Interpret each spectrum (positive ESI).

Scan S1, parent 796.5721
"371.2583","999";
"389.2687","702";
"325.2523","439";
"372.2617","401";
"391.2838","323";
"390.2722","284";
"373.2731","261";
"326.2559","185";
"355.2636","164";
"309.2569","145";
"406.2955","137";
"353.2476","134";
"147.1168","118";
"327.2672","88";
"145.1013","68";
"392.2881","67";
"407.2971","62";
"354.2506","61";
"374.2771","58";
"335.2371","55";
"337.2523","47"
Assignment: Tentative composition C48H78NO8+. Retention 4.8 min.
Peak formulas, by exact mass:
145.1013 C11H13+
147.1168 C11H15+
309.2569 C23H33+
325.2523 C23H33O+
327.2672 C23H35O+
335.2371 C24H31O+
337.2523 C24H33O+
353.2476 C24H33O2+
355.2636 C24H35O2+
371.2583 C24H35O3+
373.2731 C24H37O3+
389.2687 C24H37O4+
391.2838 C24H39O4+
406.2955 C24H40NO4+
Structure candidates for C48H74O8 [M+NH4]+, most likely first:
CC(CCC(=O)O)C1CCC2C3CCC4CC(OC(=O)CCC(C)C5CCC6C7C(O)CC8CC(O)CCC8(C)C7CC(=O)C56C)CCC4(C)C3CC(=O)C12C (in silico) (13%)
something else (87%)

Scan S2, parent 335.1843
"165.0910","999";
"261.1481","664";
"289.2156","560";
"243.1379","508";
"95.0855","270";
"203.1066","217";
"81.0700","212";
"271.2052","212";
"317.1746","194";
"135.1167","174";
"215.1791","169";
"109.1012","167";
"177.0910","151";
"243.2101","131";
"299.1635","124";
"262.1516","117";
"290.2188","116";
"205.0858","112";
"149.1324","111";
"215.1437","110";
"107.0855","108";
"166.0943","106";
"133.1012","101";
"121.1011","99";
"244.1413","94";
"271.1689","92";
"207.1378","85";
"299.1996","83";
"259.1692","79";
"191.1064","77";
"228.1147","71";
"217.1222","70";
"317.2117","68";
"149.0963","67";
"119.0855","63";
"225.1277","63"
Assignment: C19H27O5+; most likely C19H26O5 as [M+H]+. No structure assigned. Retention 4.8 min.
Peak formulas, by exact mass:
81.0700 C6H9+
95.0855 C7H11+
107.0855 C8H11+
109.1012 C8H13+
119.0855 C9H11+
133.1012 C10H13+
135.1167 C10H15+
149.0963 C10H13O+
149.1324 C11H17+
165.0910 C10H13O2+
177.0910 C11H13O2+
191.1064 C12H15O2+
203.1066 C13H15O2+
205.0858 C12H13O3+
207.1378 C13H19O2+
215.1437 C15H19O+
215.1791 C16H23+
217.1222 C14H17O2+
225.1277 C16H17O+
243.1379 C16H19O2+ loss of C3H8O3
259.1692 C17H23O2+ loss of C2H4O3
261.1481 C16H21O3+ loss of C3H6O2
271.1689 C18H23O2+ loss of CH2O2 + H2O
299.1635 C19H23O3+ loss of 2 H2O
317.1746 C19H25O4+ loss of H2O
Structure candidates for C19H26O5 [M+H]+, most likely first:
Cc1c(C)c2c(c(C)c1O)CCC(C)(CCC(=O)C(C)C(=O)O)O2 (in silico) (14%)
C=C(CC(=O)Oc1c(C)c(C)c2c(c1C)CCC(C)(CC)O2)OO (5%)
something else (81%)

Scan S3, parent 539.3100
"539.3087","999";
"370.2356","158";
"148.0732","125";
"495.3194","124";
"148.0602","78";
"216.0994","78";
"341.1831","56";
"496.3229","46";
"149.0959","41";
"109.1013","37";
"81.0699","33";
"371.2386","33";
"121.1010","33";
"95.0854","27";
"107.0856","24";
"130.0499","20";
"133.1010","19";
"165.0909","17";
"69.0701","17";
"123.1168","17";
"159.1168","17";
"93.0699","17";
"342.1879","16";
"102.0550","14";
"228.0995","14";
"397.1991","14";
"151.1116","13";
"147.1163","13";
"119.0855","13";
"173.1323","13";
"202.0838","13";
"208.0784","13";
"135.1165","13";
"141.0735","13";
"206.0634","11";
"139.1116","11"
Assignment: C29H44N2NaO6+; most likely C29H44N2O6 as [M+Na]+. No structure assigned. A better scan would help confirm this. Retention 5.0 min.
Peak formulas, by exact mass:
69.0701 C5H9+
81.0699 C6H9+
93.0699 C7H9+
95.0854 C7H11+
102.0550 C4H8NO2+
107.0856 C8H11+
109.1013 C8H13+
119.0855 C9H11+
123.1168 C9H15+
130.0499 C5H8NO3+
133.1010 C10H13+
135.1165 C10H15+
139.1116 C9H15O+
147.1163 C11H15+
148.0602 C5H10NO4+
148.0732 C7H11NNaO+
149.0959 C10H13O+
151.1116 C10H15O+
159.1168 C12H15+
165.0909 C10H13O2+
173.1323 C13H17+
202.0838 C10H13NNaO2+
206.0634 C5H13NNaO6+
216.0994 C11H15NNaO2+
228.0995 C12H15NNaO2+
341.1831 C18H26N2NaO3+
495.3194 C28H44N2NaO4+ loss of CO2
539.3087 C29H44N2NaO6+ (precursor)

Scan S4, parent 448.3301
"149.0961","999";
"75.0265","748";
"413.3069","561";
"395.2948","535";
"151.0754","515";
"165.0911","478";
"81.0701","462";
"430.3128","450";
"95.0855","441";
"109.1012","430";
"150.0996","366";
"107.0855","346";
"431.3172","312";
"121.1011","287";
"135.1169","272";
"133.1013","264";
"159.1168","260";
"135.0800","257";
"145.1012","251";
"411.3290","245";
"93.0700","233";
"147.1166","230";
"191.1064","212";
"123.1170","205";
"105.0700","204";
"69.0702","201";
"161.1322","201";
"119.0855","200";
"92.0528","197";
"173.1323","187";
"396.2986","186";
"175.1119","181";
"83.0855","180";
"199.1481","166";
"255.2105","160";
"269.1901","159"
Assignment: Tentative composition C23H46NO7+. A better scan would help confirm this. Retention 5.1 min.
Peak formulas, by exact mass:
69.0702 C5H9+
81.0701 C6H9+
83.0855 C6H11+
93.0700 C7H9+
95.0855 C7H11+
105.0700 C8H9+
107.0855 C8H11+
109.1012 C8H13+
119.0855 C9H11+
123.1170 C9H15+
133.1013 C10H13+
135.0800 C9H11O+
135.1169 C10H15+
145.1012 C11H13+
147.1166 C11H15+
149.0961 C10H13O+
151.0754 C9H11O2+
159.1168 C12H15+
161.1322 C12H17+
165.0911 C10H13O2+
173.1323 C13H17+
175.1119 C12H15O+
191.1064 C12H15O2+
199.1481 C15H19+

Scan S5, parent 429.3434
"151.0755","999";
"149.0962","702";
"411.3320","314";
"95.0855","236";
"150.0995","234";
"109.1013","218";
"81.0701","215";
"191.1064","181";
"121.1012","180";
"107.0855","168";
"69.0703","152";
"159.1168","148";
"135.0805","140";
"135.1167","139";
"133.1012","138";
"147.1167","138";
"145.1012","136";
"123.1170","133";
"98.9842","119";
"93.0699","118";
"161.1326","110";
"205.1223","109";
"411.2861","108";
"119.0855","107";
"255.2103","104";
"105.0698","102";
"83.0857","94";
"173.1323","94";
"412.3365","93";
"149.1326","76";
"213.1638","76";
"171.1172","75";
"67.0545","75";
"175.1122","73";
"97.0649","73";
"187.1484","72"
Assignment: Precursor loses H2O to 411.3320. Small ions: 173.1323 C13H17+, 171.1172 C13H15+, 161.1326 C12H17+, 159.1168 C12H15+, 149.1326 C11H17+, 147.1167 C11H15+, 145.1012 C11H13+, 135.1167 C10H15+, 133.1012 C10H13+, 123.1170 C9H15+, 119.0855 C9H11+, 109.1013 C8H13+, 107.0855 C8H11+, 105.0698 C8H9+, 95.0855 C7H11+, 93.0699 C7H9+, 83.0857 C6H11+, 81.0701 C6H9+, 69.0703 C5H9+, 67.0545 C5H7+. Ranked ion formulas (unconfirmed): C22H45N4O4+ (score 0.45, explains 96%). Retention 5.1 min.

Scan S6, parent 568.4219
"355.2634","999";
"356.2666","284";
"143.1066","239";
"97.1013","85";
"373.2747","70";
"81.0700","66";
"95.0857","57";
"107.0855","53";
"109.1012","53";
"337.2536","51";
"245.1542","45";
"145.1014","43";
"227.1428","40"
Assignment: C32H58NO7+; most likely C32H54O7 as [M+NH4]+. No structure assigned. Much of the strong signal is not assigned to this ion. Retention 5.1 min.

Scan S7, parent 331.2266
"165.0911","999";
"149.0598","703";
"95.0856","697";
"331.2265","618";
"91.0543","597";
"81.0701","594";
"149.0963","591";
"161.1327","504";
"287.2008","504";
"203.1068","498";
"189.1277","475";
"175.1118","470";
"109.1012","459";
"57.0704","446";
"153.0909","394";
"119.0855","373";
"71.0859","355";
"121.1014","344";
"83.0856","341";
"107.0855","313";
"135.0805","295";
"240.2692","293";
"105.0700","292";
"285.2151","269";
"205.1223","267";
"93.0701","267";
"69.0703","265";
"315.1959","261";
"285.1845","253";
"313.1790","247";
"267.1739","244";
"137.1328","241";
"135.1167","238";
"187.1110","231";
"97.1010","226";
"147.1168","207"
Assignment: C21H31O3+; most likely C21H30O3 as [M+H]+. No structure assigned. Retention 5.1 min.
Peak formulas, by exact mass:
57.0704 C4H9+
69.0703 C5H9+
71.0859 C5H11+
81.0701 C6H9+
83.0856 C6H11+
91.0543 C7H7+
93.0701 C7H9+
95.0856 C7H11+
97.1010 C7H13+
105.0700 C8H9+
107.0855 C8H11+
109.1012 C8H13+
119.0855 C9H11+
135.0805 C9H11O+
135.1167 C10H15+
137.1328 C10H17+
147.1168 C11H15+
149.0598 C9H9O2+
149.0963 C10H13O+
153.0909 C9H13O2+
161.1327 C12H17+
165.0911 C10H13O2+
175.1118 C12H15O+
187.1110 C13H15O+
189.1277 C13H17O+
203.1068 C13H15O2+
205.1223 C13H17O2+
267.1739 C19H23O+ loss of C2H8O2
285.1845 C19H25O2+ loss of C2H6O
287.2008 C19H27O2+ loss of C2H4O
315.1959 C20H27O3+ loss of CH4
331.2265 C21H31O3+ (precursor)

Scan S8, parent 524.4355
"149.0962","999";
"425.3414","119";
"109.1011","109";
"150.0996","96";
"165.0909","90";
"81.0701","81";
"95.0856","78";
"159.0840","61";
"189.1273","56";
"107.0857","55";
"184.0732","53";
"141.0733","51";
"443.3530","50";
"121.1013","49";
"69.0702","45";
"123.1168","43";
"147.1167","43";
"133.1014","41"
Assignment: Small ions: 109.1011 C8H13+, 107.0857 C8H11+, 95.0856 C7H11+, 81.0701 C6H9+. Retention 5.2 min.

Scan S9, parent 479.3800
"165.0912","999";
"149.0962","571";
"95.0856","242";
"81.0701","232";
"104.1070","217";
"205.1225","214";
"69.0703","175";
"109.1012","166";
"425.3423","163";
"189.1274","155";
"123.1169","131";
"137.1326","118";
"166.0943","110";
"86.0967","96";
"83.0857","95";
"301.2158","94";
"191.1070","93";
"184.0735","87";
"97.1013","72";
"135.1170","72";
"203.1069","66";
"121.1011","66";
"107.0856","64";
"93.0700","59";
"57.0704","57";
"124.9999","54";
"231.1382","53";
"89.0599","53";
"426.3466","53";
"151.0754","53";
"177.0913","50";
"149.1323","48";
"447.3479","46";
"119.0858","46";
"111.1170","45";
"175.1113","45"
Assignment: Small ions: 137.1326 C10H17+, 135.1170 C10H15+, 123.1169 C9H15+, 109.1012 C8H13+, 107.0856 C8H11+, 104.1070 C5H14NO+, 97.1013 C7H13+, 95.0856 C7H11+, 93.0700 C7H9+, 89.0599 C4H9O2+, 86.0967 C5H12N+, 83.0857 C6H11+, 81.0701 C6H9+, 69.0703 C5H9+, 57.0704 C4H9+. Possible markers: 104.1070 (choline). Retention 5.2 min.

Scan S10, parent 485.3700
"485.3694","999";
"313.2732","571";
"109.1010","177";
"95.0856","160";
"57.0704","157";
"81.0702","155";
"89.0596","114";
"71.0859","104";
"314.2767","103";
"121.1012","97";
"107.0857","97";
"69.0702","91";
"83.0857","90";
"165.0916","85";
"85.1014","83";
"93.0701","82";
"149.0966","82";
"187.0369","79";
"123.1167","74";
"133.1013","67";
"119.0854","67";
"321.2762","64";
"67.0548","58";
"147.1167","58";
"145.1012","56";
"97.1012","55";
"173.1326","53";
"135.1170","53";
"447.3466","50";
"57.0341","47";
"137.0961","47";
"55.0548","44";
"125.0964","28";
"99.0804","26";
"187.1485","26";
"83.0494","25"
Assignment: Small ions: 173.1326 C13H17+, 149.0966 C10H13O+, 147.1167 C11H15+, 145.1012 C11H13+, 135.1170 C10H15+, 133.1013 C10H13+, 123.1167 C9H15+, 119.0854 C9H11+, 109.1010 C8H13+, 107.0857 C8H11+, 97.1012 C7H13+, 95.0856 C7H11+, 93.0701 C7H9+, 89.0596 C4H9O2+, 85.1014 C6H13+, 83.0857 C6H11+, 81.0702 C6H9+, 71.0859 C5H11+, 69.0702 C5H9+, 67.0548 C5H7+, 57.0704 C4H9+, 57.0341 C3H5O+, 55.0548 C4H7+. Possible markers: 89.0596 (polyethylene glycol unit). Ranked ion formulas (unconfirmed): C25H49N4O5+ (score 0.12, explains 95%). Retention 5.2 min.

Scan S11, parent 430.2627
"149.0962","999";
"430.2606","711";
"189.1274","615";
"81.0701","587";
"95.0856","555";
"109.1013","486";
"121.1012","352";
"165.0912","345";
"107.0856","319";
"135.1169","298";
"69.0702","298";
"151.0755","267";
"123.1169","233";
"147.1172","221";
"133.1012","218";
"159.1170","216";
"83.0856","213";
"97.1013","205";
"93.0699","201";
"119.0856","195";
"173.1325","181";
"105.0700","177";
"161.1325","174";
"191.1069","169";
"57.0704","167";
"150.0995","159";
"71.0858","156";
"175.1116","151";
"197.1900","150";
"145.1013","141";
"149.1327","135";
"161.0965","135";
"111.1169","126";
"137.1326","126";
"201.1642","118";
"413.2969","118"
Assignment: Small ions: 173.1325 C13H17+, 161.1325 C12H17+, 159.1170 C12H15+, 149.1327 C11H17+, 147.1172 C11H15+, 145.1013 C11H13+, 137.1326 C10H17+, 135.1169 C10H15+, 133.1012 C10H13+, 123.1169 C9H15+, 119.0856 C9H11+, 111.1169 C8H15+, 109.1013 C8H13+, 107.0856 C8H11+, 105.0700 C8H9+, 97.1013 C7H13+, 95.0856 C7H11+, 93.0699 C7H9+, 83.0856 C6H11+, 81.0701 C6H9+, 71.0858 C5H11+, 69.0702 C5H9+, 57.0704 C4H9+. Ranked ion formulas (unconfirmed): C22H40NO5S+ (score 0.45, explains 100%); C18H40NO10+ (score 0.08, explains 100%). Retention 5.2 min.

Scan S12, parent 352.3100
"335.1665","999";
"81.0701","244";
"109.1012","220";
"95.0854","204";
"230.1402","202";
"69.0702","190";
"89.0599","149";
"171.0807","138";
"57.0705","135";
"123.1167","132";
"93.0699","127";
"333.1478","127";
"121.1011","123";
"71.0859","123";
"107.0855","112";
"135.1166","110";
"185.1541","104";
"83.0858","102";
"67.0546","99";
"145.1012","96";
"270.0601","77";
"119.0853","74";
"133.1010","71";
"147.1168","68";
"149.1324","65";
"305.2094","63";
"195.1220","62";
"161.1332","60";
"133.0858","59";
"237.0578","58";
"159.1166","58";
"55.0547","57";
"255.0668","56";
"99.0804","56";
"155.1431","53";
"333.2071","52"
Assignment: Small ions: 149.1324 C11H17+, 147.1168 C11H15+, 145.1012 C11H13+, 135.1166 C10H15+, 133.1010 C10H13+, 123.1167 C9H15+, 119.0853 C9H11+, 109.1012 C8H13+, 107.0855 C8H11+, 95.0854 C7H11+, 93.0699 C7H9+, 89.0599 C4H9O2+, 83.0858 C6H11+, 81.0701 C6H9+, 71.0859 C5H11+, 69.0702 C5H9+, 67.0546 C5H7+, 57.0705 C4H9+, 55.0547 C4H7+. Retention 5.3 min.

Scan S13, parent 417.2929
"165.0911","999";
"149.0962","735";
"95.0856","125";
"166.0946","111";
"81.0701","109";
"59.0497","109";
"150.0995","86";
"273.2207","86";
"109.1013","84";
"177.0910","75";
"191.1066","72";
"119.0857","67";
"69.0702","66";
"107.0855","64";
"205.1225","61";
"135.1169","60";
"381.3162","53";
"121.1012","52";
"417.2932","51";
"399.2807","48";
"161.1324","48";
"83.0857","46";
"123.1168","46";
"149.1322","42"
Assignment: Small ions: 135.1169 C10H15+, 119.0857 C9H11+, 109.1013 C8H13+, 107.0855 C8H11+, 95.0856 C7H11+, 81.0701 C6H9+, 69.0702 C5H9+, 59.0497 C3H7O+. Ranked ion formulas (unconfirmed): C21H41N2O6+ (score 0.33, explains 93%). Retention 5.3 min.

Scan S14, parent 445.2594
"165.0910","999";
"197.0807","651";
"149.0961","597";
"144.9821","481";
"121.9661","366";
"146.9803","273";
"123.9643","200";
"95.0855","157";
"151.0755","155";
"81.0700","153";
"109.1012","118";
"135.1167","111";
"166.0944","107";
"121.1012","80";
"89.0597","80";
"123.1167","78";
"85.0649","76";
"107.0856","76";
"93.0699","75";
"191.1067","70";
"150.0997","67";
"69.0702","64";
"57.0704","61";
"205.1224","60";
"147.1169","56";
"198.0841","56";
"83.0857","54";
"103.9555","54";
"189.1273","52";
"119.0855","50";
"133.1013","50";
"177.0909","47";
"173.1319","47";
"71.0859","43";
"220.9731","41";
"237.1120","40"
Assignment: Tentative composition C26H37O6+. Retention 5.4 min.
Peak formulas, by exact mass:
57.0704 C4H9+
69.0702 C5H9+
71.0859 C5H11+
81.0700 C6H9+
83.0857 C6H11+
85.0649 C5H9O+
93.0699 C7H9+
95.0855 C7H11+
107.0856 C8H11+
109.1012 C8H13+
119.0855 C9H11+
123.1167 C9H15+
133.1013 C10H13+
135.1167 C10H15+
147.1169 C11H15+
149.0961 C10H13O+
151.0755 C9H11O2+
165.0910 C10H13O2+
173.1319 C13H17+
177.0909 C11H13O2+
189.1273 C13H17O+
191.1067 C12H15O2+
197.0807 C10H13O4+
205.1224 C13H17O2+
237.1120 C13H17O4+

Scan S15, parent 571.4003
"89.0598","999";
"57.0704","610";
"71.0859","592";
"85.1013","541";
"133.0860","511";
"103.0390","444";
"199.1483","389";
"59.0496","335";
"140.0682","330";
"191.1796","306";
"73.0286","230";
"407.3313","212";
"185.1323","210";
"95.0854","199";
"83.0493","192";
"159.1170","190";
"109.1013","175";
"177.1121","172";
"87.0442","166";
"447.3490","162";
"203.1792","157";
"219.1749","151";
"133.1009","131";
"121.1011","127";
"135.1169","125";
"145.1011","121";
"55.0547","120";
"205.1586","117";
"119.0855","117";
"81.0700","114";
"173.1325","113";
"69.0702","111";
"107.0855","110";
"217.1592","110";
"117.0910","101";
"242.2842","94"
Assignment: Small ions: 173.1325 C13H17+, 159.1170 C12H15+, 145.1011 C11H13+, 135.1169 C10H15+, 133.1009 C10H13+, 119.0855 C9H11+, 109.1013 C8H13+, 107.0855 C8H11+, 103.0390 C4H7O3+, 95.0854 C7H11+, 89.0598 C4H9O2+, 87.0442 C4H7O2+, 85.1013 C6H13+, 81.0700 C6H9+, 73.0286 C3H5O2+, 71.0859 C5H11+, 69.0702 C5H9+, 59.0496 C3H7O+, 57.0704 C4H9+, 55.0547 C4H7+. Possible markers: 89.0598 (polyethylene glycol unit). Retention 5.4 min.

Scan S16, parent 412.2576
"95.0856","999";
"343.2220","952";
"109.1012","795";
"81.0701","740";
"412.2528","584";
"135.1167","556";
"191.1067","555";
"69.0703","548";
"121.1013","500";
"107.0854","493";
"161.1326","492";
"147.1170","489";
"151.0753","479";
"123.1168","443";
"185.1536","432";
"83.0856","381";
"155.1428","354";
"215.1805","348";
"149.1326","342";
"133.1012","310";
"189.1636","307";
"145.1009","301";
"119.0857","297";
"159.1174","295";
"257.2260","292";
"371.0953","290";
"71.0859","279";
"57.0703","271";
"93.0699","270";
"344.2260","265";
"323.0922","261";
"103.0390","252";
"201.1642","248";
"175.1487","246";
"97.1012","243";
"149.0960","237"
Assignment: Small ions: 161.1326 C12H17+, 159.1174 C12H15+, 149.1326 C11H17+, 147.1170 C11H15+, 145.1009 C11H13+, 135.1167 C10H15+, 133.1012 C10H13+, 123.1168 C9H15+, 119.0857 C9H11+, 109.1012 C8H13+, 107.0854 C8H11+, 103.0390 C4H7O3+, 97.1012 C7H13+, 95.0856 C7H11+, 93.0699 C7H9+, 83.0856 C6H11+, 81.0701 C6H9+, 71.0859 C5H11+, 69.0703 C5H9+, 57.0703 C4H9+. Retention 5.5 min.

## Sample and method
Sample origin: Rattus norvegicus
Instrument: Q Exactive
Material: feces
Dataset: ONR RatStudy
Repository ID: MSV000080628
